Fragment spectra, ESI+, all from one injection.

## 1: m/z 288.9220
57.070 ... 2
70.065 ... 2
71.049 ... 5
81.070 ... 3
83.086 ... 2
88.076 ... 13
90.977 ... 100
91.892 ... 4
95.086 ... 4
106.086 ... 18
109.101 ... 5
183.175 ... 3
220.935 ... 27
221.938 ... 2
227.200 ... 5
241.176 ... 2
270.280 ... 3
Likely inorganic or metal-containing ion. (p = 0.80). Retention time: 286 s.

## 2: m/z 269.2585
55.055 ... 13 C4H7+
57.070 ... 26 C4H9+
58.066 ... 5 C3H8N+
60.045 ... 10 C2H6NO+
61.040 ... 21
67.055 ... 4 C5H7+
69.070 ... 49 C5H9+
71.086 ... 13 C5H11+
72.045 ... 48 C3H6NO+
73.040 ... 99 C2H5N2O+
73.065 ... 4 C4H9O+
81.070 ... 8 C6H9+
83.086 ... 39 C6H11+
84.089 ... 4
85.101 ... 6 C6H13+
95.086 ... 8 C7H11+
97.101 ... 29 C7H13+
109.101 ... 7 C8H13+
111.117 ... 20 C8H15+
121.101 ... 4 C9H13+
125.133 ... 6 C9H17+
139.148 ... 4 C10H19+
163.076 ... 10
197.165 ... 7 C11H21N2O+
226.253 ... 21 C15H32N+
227.256 ... 8
252.233 ... 5 C16H30NO+
269.258 ... 100 precursor
C16H33N2O+; most likely C16H32N2O as [M+H]+. No structure assigned. (p = 0.77). Retention time: 273 s.

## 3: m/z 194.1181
58.066 ... 16 C3H8N+
81.070 ... 3 C6H9+
85.945 ... 3
89.060 ... 7
93.070 ... 3 C7H9+
95.086 ... 4 C7H11+
107.086 ... 5 C8H11+
109.959 ... 3
112.007 ... 5
113.964 ... 9
119.951 ... 4
121.101 ... 3 C9H13+
125.965 ... 3
126.972 ... 3
130.017 ... 17
131.951 ... 7
135.044 ... 54 C8H7O2+
135.117 ... 10 C10H15+
136.048 ... 5
137.097 ... 4 C9H13O+
148.028 ... 3
149.962 ... 8
153.028 ... 5
170.973 ... 3
171.038 ... 3
172.978 ... 8
177.164 ... 3
194.118 ... 100 precursor
Ion formula probably C11H16NO2+. (p = 0.62). Retention time: 277 s.
Candidates, with the chance of each: (3-carboxyphenyl)methyl-trimethylazanium, C[N+](C)(C)Cc1cccc(C(=O)O)c1 as [M]+ (34%); (4-carboxyphenyl)methyl-trimethylazanium, C[N+](C)(C)Cc1ccc(C(=O)O)cc1 as [M]+ (12%); 1,3-Benzodioxolylbutanamine, CCC(N)Cc1ccc2c(c1)OCO2 as [M+H]+ (5%); none of these (49%)

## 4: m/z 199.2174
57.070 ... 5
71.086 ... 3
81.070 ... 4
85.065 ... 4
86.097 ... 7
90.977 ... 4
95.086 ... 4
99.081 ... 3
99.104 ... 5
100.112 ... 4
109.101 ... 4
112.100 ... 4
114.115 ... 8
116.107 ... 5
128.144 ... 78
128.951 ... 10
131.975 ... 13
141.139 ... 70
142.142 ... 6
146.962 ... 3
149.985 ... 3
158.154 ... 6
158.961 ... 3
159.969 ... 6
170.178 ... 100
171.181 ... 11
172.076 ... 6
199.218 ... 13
Low-mass fragments fit 141.139 C8H17N2+, 128.144 C8H18N+, 86.097 C5H12N+. Ranked ion formulas (unconfirmed): C12H27N2+ (score 0.48, explains 62%). Retention time: 275 s.

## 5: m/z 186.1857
70.066 ... 7 C4H8N+
71.086 ... 14 C5H11+
72.081 ... 30 C4H10N+
73.084 ... 2
84.960 ... 6
98.097 ... 15 C6H12N+
100.112 ... 10 C6H14N+
100.957 ... 2
114.092 ... 7 C6H12NO+
114.128 ... 2
115.095 ... 2
115.123 ... 10
116.107 ... 76 C6H14NO+
116.952 ... 8
117.111 ... 5
117.960 ... 6
118.968 ... 9
119.975 ... 15
133.965 ... 2
134.963 ... 4
141.139 ... 9
142.142 ... 3
143.155 ... 2
144.139 ... 3 C8H18NO+
146.030 ... 2
163.965 ... 4
169.170 ... 4
186.186 ... 100 precursor
C11H24NO+; most likely C11H23NO as [M+H]+. No structure assigned. (p = 0.87). Retention time: 290 s.
Candidates for C11H23NO [M+H]+, with the chance of each: CCC(C)CNC(=O)C(C)C(C)C (in silico) (7%); 2,3-dimethyl-N-(3-methylbutyl)butanamide, CC(C)CCNC(=O)C(C)C(C)C (4%); none of these (89%)

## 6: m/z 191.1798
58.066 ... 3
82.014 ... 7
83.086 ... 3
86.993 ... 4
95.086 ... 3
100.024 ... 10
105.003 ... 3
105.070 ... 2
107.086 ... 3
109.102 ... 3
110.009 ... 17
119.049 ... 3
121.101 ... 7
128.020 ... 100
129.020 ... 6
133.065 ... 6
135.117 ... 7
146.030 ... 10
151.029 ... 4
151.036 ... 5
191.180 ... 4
Ion formula C14H23+; adduct and structure open. A better scan would help confirm this. Some main peaks are unassigned, so the spectrum may be mixed. Retention time: 291 s.

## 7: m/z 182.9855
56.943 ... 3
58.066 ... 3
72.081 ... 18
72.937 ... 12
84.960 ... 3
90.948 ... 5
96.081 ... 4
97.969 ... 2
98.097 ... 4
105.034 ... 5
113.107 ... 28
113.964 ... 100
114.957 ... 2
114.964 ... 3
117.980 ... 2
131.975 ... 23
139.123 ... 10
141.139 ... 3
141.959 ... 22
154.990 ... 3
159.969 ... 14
Likely inorganic or metal-containing ion. (p = 0.80). Retention time: 272 s.

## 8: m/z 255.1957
55.055 ... 20 C4H7+
57.070 ... 28 C4H9+
67.055 ... 21 C5H7+
69.070 ... 51 C5H9+
81.070 ... 32 C6H9+
83.086 ... 44 C6H11+
85.065 ... 21 C5H9O+
95.086 ... 68 C7H11+
97.101 ... 23 C7H13+
99.081 ... 19 C6H11O+
107.086 ... 49 C8H11+
109.101 ... 95 C8H13+
113.060 ... 28 C6H9O2+
121.101 ... 62 C9H13+
123.081 ... 19 C8H11O+
135.117 ... 40 C10H15+
137.096 ... 23 C9H13O+
144.175 ... 23
161.133 ... 25 C12H17+
177.164 ... 31 C13H21+
179.143 ... 24 C12H19O+
191.180 ... 75 C14H23+
201.164 ... 20 C15H21+
209.117 ... 19
212.237 ... 20
219.174 ... 53 C15H23O+
237.185 ... 100 C15H25O2+
238.188 ... 19
C15H27O3+; most likely C15H26O3 as [M+H]+. No structure assigned. (p = 0.86). Retention time: 272 s.

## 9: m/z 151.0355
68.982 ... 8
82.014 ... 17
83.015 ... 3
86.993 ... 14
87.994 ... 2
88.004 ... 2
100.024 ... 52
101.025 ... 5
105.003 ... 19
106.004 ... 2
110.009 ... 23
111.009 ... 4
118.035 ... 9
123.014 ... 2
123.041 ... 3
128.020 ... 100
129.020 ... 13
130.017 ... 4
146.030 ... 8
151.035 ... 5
Reads as magnesium adduct ion (MgC5H7N2O2+). (p = 0.79). Retention time: 278 s.

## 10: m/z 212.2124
55.055 ... 23 C4H7+
57.034 ... 21
69.070 ... 25 C5H9+
70.065 ... 29 C4H8N+
71.049 ... 15
72.081 ... 46 C4H10N+
73.040 ... 31
81.070 ... 57 C6H9+
83.086 ... 52 C6H11+
88.076 ... 18
88.953 ... 29
93.070 ... 16 C7H9+
95.086 ... 73 C7H11+
96.081 ... 57 C6H10N+
97.101 ... 35 C7H13+
98.097 ... 42 C6H12N+
100.112 ... 53 C6H14N+
107.086 ... 26 C8H11+
109.101 ... 17 C8H13+
121.101 ... 35
126.128 ... 74 C8H16N+
135.117 ... 32
141.139 ... 77 C8H17N2+
167.154 ... 56 C10H19N2+
169.170 ... 26 C10H21N2+
170.154 ... 17
177.164 ... 23
212.212 ... 100 precursor
Ion formula probably C12H26N3+. (p = 0.74). Retention time: 281 s.

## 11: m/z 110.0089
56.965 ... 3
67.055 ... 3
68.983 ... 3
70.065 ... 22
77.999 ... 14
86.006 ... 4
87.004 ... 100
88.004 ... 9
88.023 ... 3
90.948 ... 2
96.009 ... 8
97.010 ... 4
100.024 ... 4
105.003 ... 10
Reads as magnesium adduct ion (MgC3H4NO2+). (p = 0.94). Retention time: 272 s.

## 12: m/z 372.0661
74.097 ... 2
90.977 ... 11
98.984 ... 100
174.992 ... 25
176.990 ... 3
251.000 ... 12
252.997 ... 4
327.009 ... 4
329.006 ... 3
Likely inorganic or metal-containing ion. (p = 0.80). Retention time: 276 s.

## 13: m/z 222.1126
58.066 ... 64 C3H8N+
59.073 ... 5
60.081 ... 6 C3H10N+
72.937 ... 10
91.054 ... 21 C7H7+
93.070 ... 11 C7H9+
95.086 ... 4 C7H11+
111.969 ... 9
113.964 ... 74
119.049 ... 60 C8H7O+
120.053 ... 7
121.065 ... 11 C8H9O+
131.975 ... 12
135.044 ... 15 C8H7O2+
139.964 ... 5
141.959 ... 79
147.117 ... 4 C11H15+
155.975 ... 12
156.983 ... 4
157.974 ... 5
159.969 ... 46
163.039 ... 12 C9H7O3+
165.055 ... 22 C9H9O3+
178.123 ... 46 C11H16NO+
179.126 ... 6
182.986 ... 4
200.973 ... 9
222.113 ... 100 precursor
Ion formula probably C12H16NO3+. (p = 0.85). Retention time: 290 s.

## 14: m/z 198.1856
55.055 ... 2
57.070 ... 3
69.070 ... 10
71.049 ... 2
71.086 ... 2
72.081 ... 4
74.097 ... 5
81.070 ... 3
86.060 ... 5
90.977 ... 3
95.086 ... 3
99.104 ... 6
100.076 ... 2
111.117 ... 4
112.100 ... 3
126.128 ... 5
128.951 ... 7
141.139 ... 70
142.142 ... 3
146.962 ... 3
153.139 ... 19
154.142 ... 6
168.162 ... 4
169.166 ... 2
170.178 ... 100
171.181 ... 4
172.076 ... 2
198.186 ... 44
Ion formula probably C12H24NO+. This spectrum alone may not be enough to confirm it. Some main peaks are unassigned, so the spectrum may be mixed. Retention time: 287 s.

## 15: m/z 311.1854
57.070 ... 16 C4H9+
81.070 ... 3
95.086 ... 3
97.065 ... 2
107.086 ... 3
109.101 ... 3
111.044 ... 4
121.101 ... 3
123.117 ... 2
153.055 ... 8 C8H9O3+
181.050 ... 5 C9H9O4+
181.123 ... 3
191.107 ... 4 C12H15O2+
209.118 ... 100 C12H17O3+
210.121 ... 14
237.112 ... 86 C13H17O4+
238.116 ... 13
255.123 ... 16 C13H19O5+
293.175 ... 7 C17H25O4+
311.185 ... 5 precursor
C17H27O5+; most likely C17H26O5 as [M+H]+. No structure assigned. (p = 0.87). Retention time: 273 s.

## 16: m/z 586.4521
57.070 ... 9 C4H9+
64.894 ... 3
69.070 ... 6 C5H9+
71.086 ... 12 C5H11+
73.065 ... 5 C4H9O+
87.044 ... 7 C4H7O2+
89.060 ... 100 C4H9O2+
90.063 ... 3
96.010 ... 3
96.953 ... 4
97.065 ... 4 C6H9O+
99.039 ... 4
102.134 ... 3
133.086 ... 59 C6H13O3+
144.177 ... 4
171.789 ... 3
177.112 ... 13 C8H17O4+
195.123 ... 12 C8H19O5+
200.199 ... 3
239.149 ... 13 C10H23O6+
327.202 ... 6 C14H31O8+
352.119 ... 4
371.228 ... 6 C16H35O9+
389.234 ... 5
434.791 ... 4
562.271 ... 4
C29H64NO10+; most likely C29H60O10 as [M+NH4]+. No structure assigned. (p = 0.80). Retention time: 283 s.

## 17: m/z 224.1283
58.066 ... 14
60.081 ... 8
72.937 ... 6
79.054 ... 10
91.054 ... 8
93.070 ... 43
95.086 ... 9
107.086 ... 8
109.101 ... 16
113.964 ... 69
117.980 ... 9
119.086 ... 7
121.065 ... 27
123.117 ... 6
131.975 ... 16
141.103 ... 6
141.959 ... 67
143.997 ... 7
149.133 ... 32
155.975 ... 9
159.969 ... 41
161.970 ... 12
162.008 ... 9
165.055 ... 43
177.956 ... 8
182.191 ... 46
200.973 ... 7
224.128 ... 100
Ion formula C12H18NO3+; adduct and structure open. Retention time: 281 s.

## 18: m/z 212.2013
55.055 ... 2 C4H7+
57.070 ... 1 C4H9+
61.040 ... 3
69.070 ... 3 C5H9+
70.065 ... 1 C4H8N+
71.086 ... 1 C5H11+
72.045 ... 2 C3H6NO+
72.081 ... 1 C4H10N+
73.040 ... 13
81.070 ... 1 C6H9+
83.086 ... 7 C6H11+
95.086 ... 2 C7H11+
96.081 ... 1 C6H10N+
97.101 ... 5 C7H13+
98.096 ... 1 C6H12N+
100.112 ... 1 C6H14N+
107.086 ... 1 C8H11+
121.101 ... 1
126.128 ... 1 C8H16N+
135.117 ... 1 C10H15+
137.133 ... 1 C10H17+
141.139 ... 2
167.154 ... 2
170.154 ... 6 C10H20NO+
170.190 ... 2 C11H24N+
177.164 ... 1 C13H21+
196.170 ... 1 C12H22NO+
212.201 ... 100 precursor
C13H26NO+; most likely C13H25NO as [M+H]+. No structure assigned. (p = 0.92). Retention time: 274 s.
Candidates for C13H25NO [M+H]+, with the chance of each: N-Ethyl-4-menthane-3-carboxamide, CCNC(=O)C1CC(C)CCC1C(C)C (30%); azacyclotetradecan-2-one, O=C1CCCCCCCCCCCCN1 (22%); N,N,5-trimethyl-2-propan-2-ylcyclohexane-1-carboxamide, CC1CCC(C(C)C)C(C(=O)N(C)C)C1 (4%); none of these (44%)

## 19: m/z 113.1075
55.055 ... 3
56.050 ... 4 C3H6N+
58.066 ... 20 C3H8N+
59.069 ... 2
62.024 ... 10
68.050 ... 5 C4H6N+
69.045 ... 12 C3H5N2+
69.070 ... 3
70.065 ... 80 C4H8N+
71.029 ... 100
71.069 ... 6
71.073 ... 2
72.081 ... 58 C4H10N+
72.937 ... 9
74.097 ... 9 C4H12N+
79.054 ... 5
80.035 ... 13
81.058 ... 2
82.014 ... 2
85.076 ... 19 C4H9N2+
86.060 ... 15
86.097 ... 3
90.948 ... 4
94.065 ... 3
96.081 ... 80 C6H10N+
97.084 ... 7
100.024 ... 6
113.107 ... 34 precursor
Ion formula C6H13N2+; adduct and structure open. (p = 1.00). Retention time: 282 s.

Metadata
Mass spectrometer: Q Exactive
Run details: run type: blank
Dataset: U19 T1000 Serum Untargeted Metabolomics
Tags: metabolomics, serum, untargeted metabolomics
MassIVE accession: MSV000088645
